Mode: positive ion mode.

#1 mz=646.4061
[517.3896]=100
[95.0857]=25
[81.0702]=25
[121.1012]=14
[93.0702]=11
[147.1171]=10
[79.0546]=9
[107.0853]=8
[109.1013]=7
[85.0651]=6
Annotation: Fragments with one fitting formula: 147.1171 C11H15+, 109.1013 C8H13+, 107.0853 C8H11+, 95.0857 C7H11+, 93.0702 C7H9+, 85.0651 C5H9O+, 81.0702 C6H9+, 79.0546 C6H7+. Candidate ion formulas, none certain: C31H62NNaO9P+, score 0.22. It comes off at 5.7 min.

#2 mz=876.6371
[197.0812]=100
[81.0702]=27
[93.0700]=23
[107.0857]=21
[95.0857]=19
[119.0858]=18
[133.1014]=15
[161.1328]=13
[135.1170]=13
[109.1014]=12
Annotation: Fragments with one fitting formula: 161.1328 C12H17+, 135.1170 C10H15+, 133.1014 C10H13+, 119.0858 C9H11+, 109.1014 C8H13+, 107.0857 C8H11+, 95.0857 C7H11+, 93.0700 C7H9+, 81.0702 C6H9+. It comes off at 6.6 min.

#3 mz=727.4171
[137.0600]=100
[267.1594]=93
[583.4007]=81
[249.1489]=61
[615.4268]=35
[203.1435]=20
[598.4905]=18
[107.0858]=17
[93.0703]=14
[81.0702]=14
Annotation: Fragments with one fitting formula: 107.0858 C8H11+, 93.0703 C7H9+, 81.0702 C6H9+. Candidate ion formulas, none certain: C40H59N2O10+, score 0.18. It comes off at 5.8 min.

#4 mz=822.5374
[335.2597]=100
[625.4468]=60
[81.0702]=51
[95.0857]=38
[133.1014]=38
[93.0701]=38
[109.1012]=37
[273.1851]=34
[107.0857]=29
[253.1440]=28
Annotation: C45H76NO12+; most likely C45H72O12 as [M+NH4]+. No structure assigned. It comes off at 5.7 min.
Annotated peaks: 81.0702 = C6H9+; 93.0701 = C7H9+; 95.0857 = C7H11+; 107.0857 = C8H11+; 109.1012 = C8H13+; 133.1014 = C10H13+; 253.1440 = C14H21O4+; 273.1851 = C18H25O2+; 335.2597 = C21H35O3+; 625.4468 = C39H61O6+ loss of C6H15NO6

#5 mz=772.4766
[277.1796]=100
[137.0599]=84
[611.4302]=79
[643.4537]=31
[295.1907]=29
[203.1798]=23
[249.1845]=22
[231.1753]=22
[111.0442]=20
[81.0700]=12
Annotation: Fragments with one fitting formula: 111.0442 C6H7O2+, 81.0700 C6H9+. It comes off at 6.4 min.

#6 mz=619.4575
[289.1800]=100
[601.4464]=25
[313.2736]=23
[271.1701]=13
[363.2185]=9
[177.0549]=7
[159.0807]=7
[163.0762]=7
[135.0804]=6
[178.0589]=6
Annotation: Best ion formula, uncertain: C37H63O7+. It comes off at 6.0 min.
Annotated peaks: 135.0804 = C9H11O+; 159.0807 = C11H11O+; 163.0762 = C10H11O2+; 177.0549 = C10H9O3+; 271.1701 = C18H23O2+; 289.1800 = C18H25O3+; 313.2736 = C19H37O3+; 363.2185 = C21H31O5+; 601.4464 = C37H61O6+ loss of H2O

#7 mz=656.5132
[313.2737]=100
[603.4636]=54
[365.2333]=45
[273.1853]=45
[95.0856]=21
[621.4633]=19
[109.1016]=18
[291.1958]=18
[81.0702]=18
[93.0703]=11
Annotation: [M+NH4]+ of C37H66O8; a weak lead is CCCCCCCCCCCCCCCC(=O)OCC(CO)OC(=O)CC=CCC1C(O)CC(O)C1C=CC(O)CCCCC or something close to it. It comes off at 5.8 min.
Structure candidates for C37H66O8 [M+NH4]+, most likely first: 11% CCCCCCCCCCCCCCCC(=O)OCC(CO)OC(=O)CC=CCC1C(O)CC(O)C1C=CC(O)CCCCC; 9% CCCCCCCCCCCCCCCC(=O)OC(CO)COC(=O)CC=CCC1C(O)CC(O)C1C=CC(O)CCCCC; 4% CCCCCC(O)C=CC1C(O)CC(O)C1CC=CCC(=O)OC(CO)COC(=O)CCCCCCCCCCCCC(C)C; 4% CCCCCC(O)C=CC1C(O)CC(O)C1CC=CCC(=O)OCC(CO)OC(=O)CCCCCCCCCCCCC(C)C; 72% not listed
Annotated peaks: 81.0702 = C6H9+; 93.0703 = C7H9+; 95.0856 = C7H11+; 109.1016 = C8H13+; 273.1853 = C18H25O2+; 291.1958 = C18H27O3+; 313.2737 = C19H37O3+; 603.4636 = C37H63O6+ loss of 2 H2O + NH3

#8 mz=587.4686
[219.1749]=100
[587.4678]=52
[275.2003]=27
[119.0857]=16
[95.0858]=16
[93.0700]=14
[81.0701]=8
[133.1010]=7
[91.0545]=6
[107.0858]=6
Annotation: Best ion formula, uncertain: C37H63O5+. This ion alone may not settle the call. It comes off at 6.5 min.
Annotated peaks: 81.0701 = C6H9+; 91.0545 = C7H7+; 93.0700 = C7H9+; 95.0858 = C7H11+; 107.0858 = C8H11+; 119.0857 = C9H11+; 133.1010 = C10H13+; 219.1749 = C15H23O+; 275.2003 = C18H27O2+; 587.4678 = C37H63O5+ precursor

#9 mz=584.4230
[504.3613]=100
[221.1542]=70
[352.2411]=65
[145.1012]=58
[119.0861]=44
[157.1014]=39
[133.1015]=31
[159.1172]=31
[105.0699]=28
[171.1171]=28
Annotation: Fragments with one fitting formula: 171.1171 C13H15+, 159.1172 C12H15+, 157.1014 C12H13+, 145.1012 C11H13+, 133.1015 C10H13+, 119.0861 C9H11+, 105.0699 C8H9+. Candidate ion formulas, none certain: C36H59NO3P+, score 0.11. It comes off at 5.9 min.

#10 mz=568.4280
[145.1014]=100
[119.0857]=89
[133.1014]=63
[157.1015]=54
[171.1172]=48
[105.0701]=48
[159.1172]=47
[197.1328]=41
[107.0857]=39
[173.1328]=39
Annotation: Fragments with one fitting formula: 173.1328 C13H17+, 171.1172 C13H15+, 159.1172 C12H15+, 157.1015 C12H13+, 145.1014 C11H13+, 133.1014 C10H13+, 119.0857 C9H11+, 107.0857 C8H11+, 105.0701 C8H9+. Candidate ion formulas, none certain: C36H59NO2P+, score 0.13. It comes off at 6.0 min.

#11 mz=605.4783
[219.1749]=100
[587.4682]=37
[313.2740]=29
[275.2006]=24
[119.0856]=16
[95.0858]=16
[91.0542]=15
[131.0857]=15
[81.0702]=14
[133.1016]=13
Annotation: Best ion formula, uncertain: C37H65O6+. It comes off at 6.4 min.
Annotated peaks: 81.0702 = C6H9+; 91.0542 = C7H7+; 95.0858 = C7H11+; 119.0856 = C9H11+; 131.0857 = C10H11+; 133.1016 = C10H13+; 219.1749 = C15H23O+; 275.2006 = C18H27O2+; 313.2740 = C19H37O3+; 587.4682 = C37H63O5+ loss of H2O

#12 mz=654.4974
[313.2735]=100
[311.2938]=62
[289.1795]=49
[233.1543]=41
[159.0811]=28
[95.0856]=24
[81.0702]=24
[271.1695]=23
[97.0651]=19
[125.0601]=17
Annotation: Best ion formula, uncertain: C37H68NO8+. A better scan would help confirm this. It comes off at 6.0 min.
Annotated peaks: 81.0702 = C6H9+; 95.0856 = C7H11+; 97.0651 = C6H9O+; 125.0601 = C7H9O2+; 159.0811 = C11H11O+; 233.1543 = C15H21O2+; 271.1695 = C18H23O2+; 289.1795 = C18H25O3+; 311.2938 = C20H39O2+; 313.2735 = C19H37O3+

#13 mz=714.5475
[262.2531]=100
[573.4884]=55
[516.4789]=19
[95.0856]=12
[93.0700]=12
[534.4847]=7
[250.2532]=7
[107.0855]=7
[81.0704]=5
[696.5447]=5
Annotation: Fragments with one fitting formula: 107.0855 C8H11+, 95.0856 C7H11+, 93.0700 C7H9+. Candidate ion formulas, none certain: C47H72NO4+, score 0.48. It comes off at 6.4 min.

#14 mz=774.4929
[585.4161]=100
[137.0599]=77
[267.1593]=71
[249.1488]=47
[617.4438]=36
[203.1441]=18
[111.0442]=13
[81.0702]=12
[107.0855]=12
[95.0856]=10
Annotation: Fragments with one fitting formula: 111.0442 C6H7O2+, 107.0855 C8H11+, 95.0856 C7H11+, 81.0702 C6H9+. It comes off at 6.2 min.

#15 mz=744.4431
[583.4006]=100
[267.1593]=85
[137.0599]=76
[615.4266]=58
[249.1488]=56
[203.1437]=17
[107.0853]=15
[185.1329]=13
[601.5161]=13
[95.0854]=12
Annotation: Fragments with one fitting formula: 107.0853 C8H11+, 95.0854 C7H11+. It comes off at 5.8 min.

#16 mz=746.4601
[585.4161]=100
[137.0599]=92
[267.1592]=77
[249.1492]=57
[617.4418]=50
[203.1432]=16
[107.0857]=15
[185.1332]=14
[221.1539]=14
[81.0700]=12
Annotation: Fragments with one fitting formula: 107.0857 C8H11+, 81.0700 C6H9+. Candidate ion formulas, none certain: C38H69NO11P+, score 0.18. It comes off at 6.2 min.

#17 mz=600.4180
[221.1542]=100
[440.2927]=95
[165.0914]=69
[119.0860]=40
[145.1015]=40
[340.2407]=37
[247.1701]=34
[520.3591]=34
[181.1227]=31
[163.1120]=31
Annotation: Fragments with one fitting formula: 163.1120 C11H15O+, 145.1015 C11H13+, 119.0860 C9H11+. It comes off at 5.8 min.

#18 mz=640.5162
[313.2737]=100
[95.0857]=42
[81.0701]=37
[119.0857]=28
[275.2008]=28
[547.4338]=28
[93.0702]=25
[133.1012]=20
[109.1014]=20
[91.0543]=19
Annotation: C37H70NO7+; most likely C37H66O7 as [M+NH4]+. No structure assigned. It comes off at 6.2 min.
Annotated peaks: 81.0701 = C6H9+; 91.0543 = C7H7+; 93.0702 = C7H9+; 95.0857 = C7H11+; 109.1014 = C8H13+; 119.0857 = C9H11+; 133.1012 = C10H13+; 275.2008 = C18H27O2+; 313.2737 = C19H37O3+

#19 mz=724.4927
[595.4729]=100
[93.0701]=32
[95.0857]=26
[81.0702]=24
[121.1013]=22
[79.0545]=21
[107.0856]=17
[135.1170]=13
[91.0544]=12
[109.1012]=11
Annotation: Best ion formula, uncertain: C40H71NO8P+. It comes off at 6.0 min.
Annotated peaks: 79.0545 = C6H7+; 81.0702 = C6H9+; 91.0544 = C7H7+; 93.0701 = C7H9+; 95.0857 = C7H11+; 107.0856 = C8H11+; 109.1012 = C8H13+; 135.1170 = C10H15+

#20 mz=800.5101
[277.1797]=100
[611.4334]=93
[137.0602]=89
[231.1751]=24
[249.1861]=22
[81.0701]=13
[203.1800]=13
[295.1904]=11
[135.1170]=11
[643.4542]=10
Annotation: Fragments with one fitting formula: 137.0602 C8H9O2+, 135.1170 C10H15+, 81.0701 C6H9+. It comes off at 6.4 min.

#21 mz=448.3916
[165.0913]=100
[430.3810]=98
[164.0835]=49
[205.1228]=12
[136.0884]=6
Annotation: Losses from the precursor: H2O to 430.3810. Candidate ion formulas, none certain: C27H50N3O2+, score 0.76. If right, neutral C27H49N3O2, [M+H]+. If C27H50N3O2+: main product ions: 430.3810 C27H48N3O+, 205.1228 C13H17O2+, 165.0913 C10H13O2+. It comes off at 6.5 min.

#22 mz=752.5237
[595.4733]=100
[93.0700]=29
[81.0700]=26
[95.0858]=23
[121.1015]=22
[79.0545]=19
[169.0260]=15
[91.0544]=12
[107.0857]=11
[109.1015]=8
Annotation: [M+NH4]+ of C42H71O8P; a weak lead is CCC=CCC=CCC=CCC=CCCCCC(=O)OC(COC(=O)CCCCCCCC=CCC=CCCCCCC)COP(=O)(O)OCC or something close to it. It comes off at 6.0 min.
Annotated peaks: 79.0545 = C6H7+; 81.0700 = C6H9+; 91.0544 = C7H7+; 93.0700 = C7H9+; 95.0858 = C7H11+; 107.0857 = C8H11+; 109.1015 = C8H13+; 169.0260 = C4H10O5P+; 595.4733 = C39H63O4+ loss of C3H12NO4P

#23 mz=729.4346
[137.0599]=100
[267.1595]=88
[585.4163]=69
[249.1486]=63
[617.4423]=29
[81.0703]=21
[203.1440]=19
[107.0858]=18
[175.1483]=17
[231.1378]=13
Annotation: Fragments with one fitting formula: 107.0858 C8H11+, 81.0703 C6H9+. Candidate ion formulas, none certain: C38H66O11P+, score 0.28. It comes off at 6.2 min.

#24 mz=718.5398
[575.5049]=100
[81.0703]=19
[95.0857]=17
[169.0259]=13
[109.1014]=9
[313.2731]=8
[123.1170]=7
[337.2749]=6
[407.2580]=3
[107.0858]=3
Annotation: [M+NH4]+ of C39H73O8P; a weak lead is 1-palmitoyl-2-linoleoyl-glycero-3-phosphoethanol, CCCCCC=CCC=CCCCCCCCC(=O)OC(COC(=O)CCCCCCCCCCCCCCC)COP(=O)(O)OCC or something close to it. It comes off at 5.8 min.
Structure candidates for C39H73O8P [M+NH4]+, most likely first: 64% 1-palmitoyl-2-linoleoyl-glycero-3-phosphoethanol, CCCCCC=CCC=CCCCCCCCC(=O)OC(COC(=O)CCCCCCCCCCCCCCC)COP(=O)(O)OCC; 10% CCCCCC=CCC=CCCCCCCCC(=O)OCC(COP(=O)(O)OCC)OC(=O)CCCCCCCCCCCCCCC; 3% CCCCCCCC=CCCCCCCCC(=O)OCC(COP(=O)(O)OCC)OC(=O)CCCCCCCC=CCCCCCCC; 23% not listed
Annotated peaks: 81.0703 = C6H9+; 95.0857 = C7H11+; 109.1014 = C8H13+; 123.1170 = C9H15+; 169.0259 = C4H10O5P+; 313.2731 = C19H37O3+; 337.2749 = C21H37O3+; 575.5049 = C37H67O4+ loss of C2H10NO4P

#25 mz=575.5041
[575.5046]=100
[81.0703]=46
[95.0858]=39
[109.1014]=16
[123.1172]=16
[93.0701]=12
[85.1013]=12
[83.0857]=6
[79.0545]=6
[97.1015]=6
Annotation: Best ion formula, uncertain: C37H67O4+. This spectrum alone may not be enough to confirm it. It comes off at 6.2 min.
Annotated peaks: 79.0545 = C6H7+; 81.0703 = C6H9+; 83.0857 = C6H11+; 85.1013 = C6H13+; 93.0701 = C7H9+; 95.0858 = C7H11+; 97.1015 = C7H13+; 109.1014 = C8H13+; 123.1172 = C9H15+; 575.5046 = C37H67O4+ precursor

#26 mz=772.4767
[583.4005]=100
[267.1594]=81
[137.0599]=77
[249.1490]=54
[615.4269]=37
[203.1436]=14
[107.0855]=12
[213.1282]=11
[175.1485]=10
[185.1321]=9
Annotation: Fragments with one fitting formula: 107.0855 C8H11+. It comes off at 5.8 min.

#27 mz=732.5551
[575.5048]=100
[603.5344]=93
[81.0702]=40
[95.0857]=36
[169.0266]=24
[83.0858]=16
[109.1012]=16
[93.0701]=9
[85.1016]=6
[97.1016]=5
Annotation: C40H79NO8P+; most likely C40H75O8P as [M+NH4]+. No structure assigned. It comes off at 6.2 min.
Structure candidates for C40H75O8P [M+NH4]+, most likely first: 30% CCCCCC=CCC=CCCCCCCCC(=O)OC(COC(=O)CCCCCCCCCCCCCCC)COP(=O)(O)OCCC; 15% CCCCCC=CCC=CCCCCCCCCCC(=O)OC(COC(=O)CCCCCCCCCCCCCCC)COP(=O)(O)OC; 12% CCCCCCCCC=CCCCCCCCC(=O)OCC(COP(=O)(O)OC)OC(=O)CCCCCCCC=CCCCCCCCC; 43% not listed
Annotated peaks: 81.0702 = C6H9+; 83.0858 = C6H11+; 85.1016 = C6H13+; 93.0701 = C7H9+; 95.0857 = C7H11+; 97.1016 = C7H13+; 109.1012 = C8H13+; 169.0266 = C4H10O5P+; 575.5048 = C37H67O4+ loss of C3H12NO4P; 603.5344 = C39H71O4+ loss of CH8NO4P

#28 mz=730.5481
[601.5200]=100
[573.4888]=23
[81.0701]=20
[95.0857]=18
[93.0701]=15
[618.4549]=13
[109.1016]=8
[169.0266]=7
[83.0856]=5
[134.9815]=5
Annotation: Fragments with one fitting formula: 109.1016 C8H13+, 95.0857 C7H11+, 93.0701 C7H9+, 83.0856 C6H11+, 81.0701 C6H9+. It comes off at 6.6 min.

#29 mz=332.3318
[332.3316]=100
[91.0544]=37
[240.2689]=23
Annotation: [M]+ of C23H42N; a weak lead is Benzyl-dimethyl-tetradecylammonium, CCCCCCCCCCCCCC[N+](C)(C)Cc1ccccc1 or something close to it. It comes off at 5.7 min.
Structure candidates, most likely first: 63% Benzyl-dimethyl-tetradecylammonium, CCCCCCCCCCCCCC[N+](C)(C)Cc1ccccc1 as [M]+; 4% Piptamine(antibiotic), CCCCCCCCCCCCCCCN(C)Cc1ccccc1 as [M+H]+; 3% N-benzyl-14-methylpentadecan-1-amine, CC(C)CCCCCCCCCCCCCNCc1ccccc1 as [M+H]+; 30% not listed
Annotated peaks: 91.0544 = C7H7+; 240.2689 = C16H34N+ loss of C7H8; 332.3316 = C23H42N+ precursor

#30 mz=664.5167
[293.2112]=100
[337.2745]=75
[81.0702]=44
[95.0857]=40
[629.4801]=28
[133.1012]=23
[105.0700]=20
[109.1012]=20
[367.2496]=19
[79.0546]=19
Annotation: Best ion formula, uncertain: C39H70NO7+. It comes off at 6.1 min.
Annotated peaks: 79.0546 = C6H7+; 81.0702 = C6H9+; 95.0857 = C7H11+; 105.0700 = C8H9+; 109.1012 = C8H13+; 133.1012 = C10H13+; 293.2112 = C18H29O3+; 337.2745 = C21H37O3+; 367.2496 = C21H35O5+; 629.4801 = C39H65O6+ loss of H2O + NH3

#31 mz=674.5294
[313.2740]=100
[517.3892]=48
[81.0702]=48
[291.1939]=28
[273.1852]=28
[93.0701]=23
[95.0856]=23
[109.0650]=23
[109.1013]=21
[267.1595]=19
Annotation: Fragments with one fitting formula: 109.1013 C8H13+, 109.0650 C7H9O+, 95.0856 C7H11+, 93.0701 C7H9+, 81.0702 C6H9+. It comes off at 5.7 min.

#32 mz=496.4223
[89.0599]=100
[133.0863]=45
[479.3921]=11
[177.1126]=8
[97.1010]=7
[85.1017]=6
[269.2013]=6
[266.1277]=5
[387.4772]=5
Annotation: [M+NH4]+ of C26H54O7; a weak lead is 3,6,9,12,15,18-Hexaoxadotriacontan-1-ol, CCCCCCCCCCCCCCOCCOCCOCCOCCOCCOCCO or something close to it. It comes off at 5.7 min.
Structure candidates for C26H54O7 [M+NH4]+, most likely first: 56% 3,6,9,12,15,18-Hexaoxadotriacontan-1-ol, CCCCCCCCCCCCCCOCCOCCOCCOCCOCCOCCO; 44% not listed
Annotated peaks: 85.1017 = C6H13+; 97.1010 = C7H13+

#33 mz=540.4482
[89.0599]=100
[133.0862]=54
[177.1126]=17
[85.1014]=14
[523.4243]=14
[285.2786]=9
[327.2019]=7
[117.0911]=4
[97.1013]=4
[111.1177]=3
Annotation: [M+NH4]+ of C28H58O8; a weak lead is CCCCCCCCCCCCCCOCCOCCOCCOCCOCCOCCOCCO or something close to it. Class: Organooxygen compounds. It comes off at 5.7 min.
Structure candidates for C28H58O8 [M+NH4]+, most likely first: 51% CCCCCCCCCCCCCCOCCOCCOCCOCCOCCOCCOCCO; 49% not listed
Annotated peaks: 85.1014 = C6H13+; 117.0911 = C6H13O2+; 285.2786 = C18H37O2+; 327.2019 = C14H31O8+

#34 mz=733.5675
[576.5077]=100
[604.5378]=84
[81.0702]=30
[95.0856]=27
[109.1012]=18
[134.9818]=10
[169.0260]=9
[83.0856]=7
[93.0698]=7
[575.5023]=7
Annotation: Fragments with one fitting formula: 109.1012 C8H13+, 95.0856 C7H11+, 93.0698 C7H9+, 83.0856 C6H11+, 81.0702 C6H9+. It comes off at 6.6 min.

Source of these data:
Organism or sample type: Cucumis melo
Instrument: Q Exactive
Preparation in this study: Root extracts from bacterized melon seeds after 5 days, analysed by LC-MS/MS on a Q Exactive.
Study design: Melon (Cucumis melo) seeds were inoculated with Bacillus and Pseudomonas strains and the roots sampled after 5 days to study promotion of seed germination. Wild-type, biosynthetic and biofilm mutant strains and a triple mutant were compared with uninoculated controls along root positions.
Treatment: uninoculated control
Time: 5 days
Setting: root position: inicio
Material: seed root
Title: Bacterized roots 3
Tags: bacterial interactions
Accession: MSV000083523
